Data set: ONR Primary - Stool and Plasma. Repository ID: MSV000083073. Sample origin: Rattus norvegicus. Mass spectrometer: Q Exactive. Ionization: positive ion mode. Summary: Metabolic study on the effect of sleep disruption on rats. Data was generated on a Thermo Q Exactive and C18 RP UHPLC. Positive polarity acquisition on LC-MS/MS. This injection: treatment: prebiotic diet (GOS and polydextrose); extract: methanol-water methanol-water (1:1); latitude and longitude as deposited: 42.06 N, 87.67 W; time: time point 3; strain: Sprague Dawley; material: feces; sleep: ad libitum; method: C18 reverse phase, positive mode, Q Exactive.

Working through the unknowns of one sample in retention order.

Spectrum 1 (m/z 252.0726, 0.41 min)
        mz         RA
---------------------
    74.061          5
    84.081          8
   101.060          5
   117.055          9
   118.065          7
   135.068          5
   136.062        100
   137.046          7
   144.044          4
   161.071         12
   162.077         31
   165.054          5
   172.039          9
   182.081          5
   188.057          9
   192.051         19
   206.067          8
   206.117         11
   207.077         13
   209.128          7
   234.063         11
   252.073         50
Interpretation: Likely 2-(9H-purin-6-ylamino)butanedioic acid, O=C(O)CC(Nc1ncnc2[nH]cnc12)C(=O)O (C9H9N5O4, [M+H]+).
Ranked candidates for C9H9N5O4 [M+H]+: 2-(9H-purin-6-ylamino)butanedioic acid, O=C(O)CC(Nc1ncnc2[nH]cnc12)C(=O)O 0.73 | 2-(6-aminopurin-9-yl)butanedioic acid, Nc1ncnc2c1ncn2C(CC(=O)O)C(=O)O 0.08 | none of these 0.19
Annotated peaks: m/z 136.062 C5H6N5+ protonated adenine | m/z 137.046 C5H5N4O+ | m/z 161.071 C7H7N5+• | m/z 162.077 C7H8N5+ (loss of C2H2O4) | m/z 188.057 C8H6N5O+ (loss of CH2O2 + H2O) | m/z 192.051 C7H6N5O2+ from *C(Nc1ncnc2[nH]cnc12)C(=O)O | m/z 206.067 C8H8N5O2+ (loss of CH2O2) | m/z 234.063 C9H8N5O3+ (loss of H2O) | m/z 252.073 C9H10N5O4+ precursor

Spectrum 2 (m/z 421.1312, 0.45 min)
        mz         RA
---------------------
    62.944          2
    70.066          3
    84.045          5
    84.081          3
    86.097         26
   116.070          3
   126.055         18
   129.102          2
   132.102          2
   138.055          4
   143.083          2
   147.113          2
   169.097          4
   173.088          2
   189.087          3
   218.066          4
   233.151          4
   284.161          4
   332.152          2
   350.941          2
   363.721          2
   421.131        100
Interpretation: Low-mass fragments fit 147.113 C6H15N2O2+, 132.102 C6H14NO2+, 129.102 C6H13N2O+, 126.055 C6H8NO2+, 116.070 C5H10NO2+, 86.097 C5H12N+, 84.081 C5H10N+, 84.045 C4H6NO+, 70.066 C4H8N+. Commonly read as 86.097 (leucine or isoleucine immonium), 84.045 (glutamate or glutamine fragment), though other structures fit. Formula: undetermined. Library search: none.

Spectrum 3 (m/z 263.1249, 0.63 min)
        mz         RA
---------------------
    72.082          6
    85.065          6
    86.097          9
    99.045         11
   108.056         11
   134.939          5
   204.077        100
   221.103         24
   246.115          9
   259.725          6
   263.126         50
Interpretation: Formula candidates: C11H15N6O2+, score 0.61. Under C11H15N6O2+: fragments: 221.103 C10H13N4O2+, 204.077 C10H10N3O2+, 108.056 C5H6N3+, 99.045 C5H7O2+, 86.097 C5H12N+, 85.065 C5H9O+, 72.082 C4H10N+. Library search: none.
